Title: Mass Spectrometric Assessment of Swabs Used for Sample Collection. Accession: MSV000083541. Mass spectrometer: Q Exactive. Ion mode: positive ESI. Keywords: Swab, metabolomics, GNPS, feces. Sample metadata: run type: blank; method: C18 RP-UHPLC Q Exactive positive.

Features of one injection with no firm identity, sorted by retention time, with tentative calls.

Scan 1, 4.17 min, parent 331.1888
MAIN PEAKS:
144.1390	184.1341	331.1892 [precursor]
OTHER PEAKS:
93.0701 [C7H9+]	95.0493 [C6H7O+]	105.0339 [C7H5O+]	132.0546	149.0959 [C10H13O+]	202.1442	253.0158
Annotation?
Best ion formula, uncertain: C18H28NaO4+. Another ion of the same compound would help confirm this. Confidence 0.67.

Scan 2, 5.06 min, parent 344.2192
MAIN PEAKS:
344.2211 [precursor]
OTHER PEAKS:
81.0701 [C6H9+]	95.0856 [C7H11+]	105.0338 [C7H5O+]	107.0856 [C8H11+]	121.1016 [C9H13+]	135.0799 [C9H11O+]	145.1022 [C11H13+]	171.1180 [C13H15+]	240.2361
Best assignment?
Likely formula C19H31NO3 ([M+Na]+, ion C19H31NNaO3+). Another ion of the same compound would help confirm this. Confidence 0.83.

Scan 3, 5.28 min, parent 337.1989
MAIN PEAKS:
337.1989 [precursor]
OTHER PEAKS:
81.0702 [C6H9+]	93.0701 [C7H9+]	95.0493 [C6H7O+]	95.0859 [C7H11+]	107.0859 [C8H11+]	133.1011 [C10H13+]	135.1172 [C10H15+]	251.0600	319.2265
Which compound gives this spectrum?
Best ion formula, uncertain: C17H30NaO5+. Another ion of the same compound would help confirm this. Confidence 0.82.

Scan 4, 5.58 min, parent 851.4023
MAIN PEAKS:
89.0599	437.1936 [C24H30NaO6+]
OTHER PEAKS:
79.0545 [C6H7+]	81.0337 [C5H5O+]	83.0494 [C5H7O+]	95.0853 [C7H11+]	133.0864	315.9985	438.1985	707.5281
What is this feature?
[2M+Na]+ of C24H30O6; a weak lead is Eplerenone, COC(=O)C1CC2=CC(=O)CCC2(C)C23OC2CC2(C)C(CCC24CCC(=O)O4)C13 or something close to it. Another ion of the same compound would help confirm this. Confidence 0.64.

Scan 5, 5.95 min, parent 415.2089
MAIN PEAKS:
89.0598	119.0858 [C9H11+]	133.0862	149.0597 [C9H9O2+]	415.2072 [precursor]
OTHER PEAKS:
95.0856 [C7H11+]	105.0335 [C7H5O+]	283.0246	373.1878	391.2013
Annotation?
Best ion formula, uncertain: C22H32NaO6+. Confidence 0.79.
